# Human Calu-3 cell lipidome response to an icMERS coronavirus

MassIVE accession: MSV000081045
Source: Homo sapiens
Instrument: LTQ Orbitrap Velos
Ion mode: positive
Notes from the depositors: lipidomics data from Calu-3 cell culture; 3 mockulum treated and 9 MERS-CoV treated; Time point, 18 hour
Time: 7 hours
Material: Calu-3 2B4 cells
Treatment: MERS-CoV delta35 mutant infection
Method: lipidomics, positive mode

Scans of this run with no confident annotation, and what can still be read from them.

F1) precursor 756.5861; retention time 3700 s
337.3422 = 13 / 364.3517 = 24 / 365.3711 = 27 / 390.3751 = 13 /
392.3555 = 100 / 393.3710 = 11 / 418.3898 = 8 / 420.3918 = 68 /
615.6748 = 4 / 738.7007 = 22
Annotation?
The ion is C43H83NO7P+. A better scan would help confirm this.

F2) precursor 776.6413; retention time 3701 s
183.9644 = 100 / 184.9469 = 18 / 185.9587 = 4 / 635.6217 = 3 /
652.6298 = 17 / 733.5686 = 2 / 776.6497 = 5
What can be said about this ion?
A weak lead: PC O-36:1, C44H88NO7P, [M+H]+. The selected precursor is its M+2 isotope peak. Confidence 0.51.

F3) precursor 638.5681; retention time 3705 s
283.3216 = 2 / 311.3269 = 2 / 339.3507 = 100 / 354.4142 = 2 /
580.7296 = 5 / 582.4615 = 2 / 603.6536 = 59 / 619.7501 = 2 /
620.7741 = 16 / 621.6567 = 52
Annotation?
Best ion formula, uncertain: C39H76NO5+. A better scan would help confirm this. Some main peaks are unassigned, so the spectrum may be mixed.

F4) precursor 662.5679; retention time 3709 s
203.1262 = 2 / 269.1833 = 6 / 287.2065 = 16 / 341.3034 = 100 C21H41O3+ /
361.2519 = 14 C26H33O+ / 627.5595 = 17 C41H73NO3+• / 645.5278 = 99
Identity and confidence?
Ion C41H76NO5+, likely [M+NH4]+ of C41H72O5; structure open. Class: Glycerolipids. Confidence 0.80.

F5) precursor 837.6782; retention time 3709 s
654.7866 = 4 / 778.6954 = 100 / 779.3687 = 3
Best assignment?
The ion is C47H95N2NaO6P+. A better scan would help confirm this.

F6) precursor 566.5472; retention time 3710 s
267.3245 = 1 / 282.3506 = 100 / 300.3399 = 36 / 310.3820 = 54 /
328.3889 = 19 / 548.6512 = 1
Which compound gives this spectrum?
The ion is C36H72NO3+. A better scan would help confirm this. Some main peaks are unassigned, so the spectrum may be mixed.

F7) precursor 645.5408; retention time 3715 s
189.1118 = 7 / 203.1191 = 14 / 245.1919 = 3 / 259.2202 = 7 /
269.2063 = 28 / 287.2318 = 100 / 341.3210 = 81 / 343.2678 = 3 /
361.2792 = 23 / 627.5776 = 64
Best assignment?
Best ion formula, uncertain: C41H73O5+. A better scan would help confirm this. Some main peaks are unassigned, so the spectrum may be mixed.

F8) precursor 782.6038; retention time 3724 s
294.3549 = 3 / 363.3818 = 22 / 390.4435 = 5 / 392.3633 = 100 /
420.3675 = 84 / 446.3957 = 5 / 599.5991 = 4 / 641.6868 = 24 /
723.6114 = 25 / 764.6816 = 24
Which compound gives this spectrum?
Best ion formula, uncertain: C45H85NO7P+. A better scan would help confirm this.

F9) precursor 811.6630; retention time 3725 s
146.9817 = 43 C2H5NaO4P+ / 184.0732 = 17 / 207.9981 = 5 C3H8NNaO6P+ / 605.5453 = 2 /
606.6173 = 10 C40H80NO2+ / 628.5996 = 100 / 629.6058 = 5 / 752.5917 = 45 C42H84NNaO6P+ (loss of C3H9N) /
753.6013 = 2 / 811.6724 = 4 C45H93N2NaO6P+ (precursor)
Best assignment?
Likely the lipid SM 40:0;O2 (C45H93N2O6P, [M+Na]+). Confidence 0.75.

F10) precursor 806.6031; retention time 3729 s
359.2881 = 5 / 387.3388 = 30 / 420.3624 = 100 C30H46N+ / 446.3677 = 12 /
448.4131 = 28 C29H54NO2+ / 607.6481 = 5 / 665.6967 = 7 / 762.6584 = 24 /
763.6577 = 10 / 788.7028 = 17
What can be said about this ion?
Best ion formula, uncertain: C47H85NO7P+. A better scan would help confirm this. Confidence 0.73.

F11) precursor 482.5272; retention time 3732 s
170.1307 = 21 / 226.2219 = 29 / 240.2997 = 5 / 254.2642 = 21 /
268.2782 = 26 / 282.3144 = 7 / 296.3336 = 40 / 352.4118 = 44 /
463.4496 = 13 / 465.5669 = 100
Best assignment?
The ion is C32H68NO+. A better scan would help confirm this. Some main peaks are unassigned, so the spectrum may be mixed.

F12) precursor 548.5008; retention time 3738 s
95.0849 = 2 / 97.1005 = 3 / 107.0488 = 100 C7H7O+ / 121.0646 = 3 /
149.0594 = 66 C9H9O2+ / 163.1114 = 15 C11H15O+ / 167.0702 = 9 C9H11O3+ / 205.1219 = 3 /
219.1750 = 4 C15H23O+ / 310.3131 = 2
Identity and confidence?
Likely Irganox 1076, CCCCCCCCCCCCCCCCCCOC(=O)CCc1cc(C(C)(C)C)c(O)c(C(C)(C)C)c1 or a close isomer (C35H62O3, [M+NH4]+). Confidence 0.81.
Structure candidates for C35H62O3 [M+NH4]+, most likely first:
  Irganox 1076, CCCCCCCCCCCCCCCCCCOC(=O)CCc1cc(C(C)(C)C)c(O)c(C(C)(C)C)c1: 0.81
  something else: 0.19

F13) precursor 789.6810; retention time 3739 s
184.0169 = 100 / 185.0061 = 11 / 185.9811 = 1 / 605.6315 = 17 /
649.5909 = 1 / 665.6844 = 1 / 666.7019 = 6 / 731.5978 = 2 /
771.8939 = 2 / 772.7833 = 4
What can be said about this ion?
Best ion formula, uncertain: C45H94N2O6P+. Another ion of the same compound would help confirm this.

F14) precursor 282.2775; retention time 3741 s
95.0852 = 13 C7H11+ / 97.1009 = 21 C7H13+ / 111.1166 = 14 C8H15+ / 114.0912 = 15 C6H12NO+ /
128.1069 = 13 C7H14NO+ / 135.1167 = 17 C10H15+ / 149.1324 = 16 C11H17+ / 247.2418 = 41 C18H31+ (loss of H2O + NH3) /
265.2525 = 34 C18H33O+ (loss of NH3) / 282.2788 = 100 C18H36NO+ (precursor)
Annotation?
A weak lead: FA 18:1 amide, C18H35NO, [M+H]+. Confidence 0.62.

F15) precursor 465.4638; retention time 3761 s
95.0852 = 11 C7H11+ / 97.1008 = 9 C7H13+ / 109.1009 = 9 C8H13+ / 111.1165 = 6 C8H15+ /
123.1167 = 6 C9H15+ / 137.1324 = 4 C10H17+ / 139.1117 = 4 C9H15O+ / 411.4194 = 54 C27H55O2+ (loss of C4H6) /
412.4227 = 9 / 465.4658 = 100 C31H61O2+ (precursor)
Best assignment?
Best ion formula, uncertain: C31H61O2+. Another ion of the same compound would help confirm this. Confidence 0.68.

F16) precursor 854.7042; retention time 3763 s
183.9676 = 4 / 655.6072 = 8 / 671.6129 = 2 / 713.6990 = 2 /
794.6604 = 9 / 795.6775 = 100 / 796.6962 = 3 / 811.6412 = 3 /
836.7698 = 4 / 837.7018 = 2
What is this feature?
Best ion formula, uncertain: C50H96NO9+. Another ion of the same compound would help confirm this.

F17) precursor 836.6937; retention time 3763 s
146.9817 = 6 / 264.2685 = 14 C18H34N+ / 280.2997 = 20 C19H38N+ / 292.2994 = 100 C20H38N+ /
293.3029 = 18 / 310.3100 = 11 C20H40NO+ / 654.6143 = 20 / 656.6336 = 12 C44H82NO2+ /
657.6361 = 6 C41H85O5+ / 778.6072 = 11
Best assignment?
A weak lead: HexCer 44:3;O2, C50H93NO8, [M+H]+. Confidence 0.63.

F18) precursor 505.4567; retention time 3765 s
95.0853 = 21 C7H11+ / 97.1014 = 6 C7H13+ / 109.1009 = 20 C8H13+ / 111.1169 = 5 C8H15+ /
123.1163 = 10 C9H15+ / 137.1326 = 11 C10H17+ / 151.1466 = 6 / 212.2575 = 6 /
263.1660 = 6 / 505.4557 = 100 C31H62NaO3+ (precursor)
Annotation?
Ion C31H62NaO3+, likely [M+Na]+ of C31H62O3; structure open. Another ion of the same compound would help confirm this. Confidence 0.89.

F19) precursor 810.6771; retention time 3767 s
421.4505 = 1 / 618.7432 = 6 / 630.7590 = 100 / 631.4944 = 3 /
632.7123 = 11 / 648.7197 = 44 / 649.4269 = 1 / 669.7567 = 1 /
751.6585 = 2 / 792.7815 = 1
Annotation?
The ion is C48H92NO8+. A better scan would help confirm this. Some main peaks are unassigned, so the spectrum may be mixed.

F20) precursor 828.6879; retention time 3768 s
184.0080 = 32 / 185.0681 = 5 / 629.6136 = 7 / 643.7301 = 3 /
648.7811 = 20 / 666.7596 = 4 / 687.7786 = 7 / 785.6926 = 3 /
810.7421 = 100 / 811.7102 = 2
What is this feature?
Best ion formula, uncertain: C48H94NO9+. A better scan would help confirm this. Some main peaks are unassigned, so the spectrum may be mixed.

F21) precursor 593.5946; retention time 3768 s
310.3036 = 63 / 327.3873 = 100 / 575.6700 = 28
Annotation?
Ion C38H77N2O2+, likely [M+H]+ of C38H76N2O2; structure open.

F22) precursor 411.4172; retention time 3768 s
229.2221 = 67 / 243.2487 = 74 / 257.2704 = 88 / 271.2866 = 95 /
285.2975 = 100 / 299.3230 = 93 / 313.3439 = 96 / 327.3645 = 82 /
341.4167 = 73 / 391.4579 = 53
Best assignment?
Best ion formula, uncertain: C27H55O2+. A better scan would help confirm this. Some main peaks are unassigned, so the spectrum may be mixed.

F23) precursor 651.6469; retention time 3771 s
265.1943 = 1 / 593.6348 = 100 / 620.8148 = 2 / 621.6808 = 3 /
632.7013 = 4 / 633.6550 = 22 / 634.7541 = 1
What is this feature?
Likely inorganic or metal-containing ion. Confidence 0.80.

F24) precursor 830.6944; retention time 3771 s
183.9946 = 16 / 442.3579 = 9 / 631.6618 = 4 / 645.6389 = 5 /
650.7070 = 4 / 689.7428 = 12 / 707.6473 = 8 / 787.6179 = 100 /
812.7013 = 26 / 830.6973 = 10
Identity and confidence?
The ion is C48H97NO7P+. A better scan would help confirm this. Some main peaks are unassigned, so the spectrum may be mixed.

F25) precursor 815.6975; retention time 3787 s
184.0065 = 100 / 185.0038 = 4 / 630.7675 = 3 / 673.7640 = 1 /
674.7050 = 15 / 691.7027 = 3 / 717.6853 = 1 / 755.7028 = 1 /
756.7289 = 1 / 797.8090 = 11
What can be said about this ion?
Best ion formula, uncertain: C47H96N2O6P+. A better scan would help confirm this.

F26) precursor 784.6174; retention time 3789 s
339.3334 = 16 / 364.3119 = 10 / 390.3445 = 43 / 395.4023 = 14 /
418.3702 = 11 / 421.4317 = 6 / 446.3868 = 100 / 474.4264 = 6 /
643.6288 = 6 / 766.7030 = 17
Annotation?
A weak lead: PE O-40:3, C45H86NO7P, [M+H]+. A better scan would help confirm this. Confidence 0.69.

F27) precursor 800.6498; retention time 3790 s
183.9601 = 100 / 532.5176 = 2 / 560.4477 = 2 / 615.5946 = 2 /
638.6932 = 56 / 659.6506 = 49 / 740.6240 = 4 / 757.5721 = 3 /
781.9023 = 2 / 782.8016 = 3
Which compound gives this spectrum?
Best ion formula, uncertain: C46H91NO7P+. A better scan would help confirm this.

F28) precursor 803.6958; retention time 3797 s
184.0012 = 100 C3H7NO6P+ / 185.0223 = 10 / 605.6326 = 8 C40H81N2O+ / 663.6976 = 2 /
680.7502 = 34 / 745.6045 = 2 / 760.6689 = 2 / 761.6629 = 5 /
785.8351 = 4 / 786.8040 = 6
Identity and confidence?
Likely the lipid SM 41:0;O2 (C46H95N2O6P, [M+H]+). A better scan would help confirm this. Confidence 0.88.

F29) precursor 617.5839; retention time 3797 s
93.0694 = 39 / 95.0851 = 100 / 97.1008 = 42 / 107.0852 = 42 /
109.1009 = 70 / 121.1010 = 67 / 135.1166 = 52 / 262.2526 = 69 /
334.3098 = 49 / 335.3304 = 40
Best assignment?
Low-mass fragments fit 135.1166 C10H15+, 121.1010 C9H13+, 109.1009 C8H13+, 107.0852 C8H11+, 97.1008 C7H13+, 95.0851 C7H11+, 93.0694 C7H9+. No confident formula. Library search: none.

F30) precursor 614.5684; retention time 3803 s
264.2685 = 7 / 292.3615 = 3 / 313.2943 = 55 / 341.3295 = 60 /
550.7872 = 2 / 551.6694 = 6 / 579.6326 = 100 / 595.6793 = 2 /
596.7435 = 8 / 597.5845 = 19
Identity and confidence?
Best ion formula, uncertain: C37H76NO5+. A better scan would help confirm this. Some main peaks are unassigned, so the spectrum may be mixed.

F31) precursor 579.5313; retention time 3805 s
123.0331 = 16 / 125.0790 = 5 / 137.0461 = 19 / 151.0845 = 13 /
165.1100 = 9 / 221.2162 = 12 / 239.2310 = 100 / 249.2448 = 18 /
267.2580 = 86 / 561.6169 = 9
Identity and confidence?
The ion is C37H71O4+. A better scan would help confirm this.

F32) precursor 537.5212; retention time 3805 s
95.0851 = 30 C7H11+ / 97.1007 = 16 C7H13+ / 99.1164 = 10 C7H15+ / 109.1009 = 24 C8H13+ /
123.1165 = 15 C9H15+ / 137.1323 = 10 C10H17+ / 239.2367 = 31 C16H31O+ / 282.2784 = 11 /
297.2781 = 21 C19H37O2+ / 537.5243 = 100 C35H69O3+ (precursor)
What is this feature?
Best ion formula, uncertain: C35H69O3+. Another ion of the same compound would help confirm this. Confidence 0.62.

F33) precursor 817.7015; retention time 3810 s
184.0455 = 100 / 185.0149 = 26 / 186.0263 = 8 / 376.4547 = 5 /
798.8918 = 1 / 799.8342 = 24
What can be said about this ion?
Best ion formula, uncertain: C47H96N2O6P+. The selected precursor is its M+2 isotope peak.

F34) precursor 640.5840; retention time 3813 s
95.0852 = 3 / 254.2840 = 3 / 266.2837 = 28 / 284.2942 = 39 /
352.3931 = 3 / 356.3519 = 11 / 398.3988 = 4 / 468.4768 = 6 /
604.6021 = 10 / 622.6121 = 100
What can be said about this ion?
The ion is C39H78NO5+. Some main peaks are unassigned, so the spectrum may be mixed.
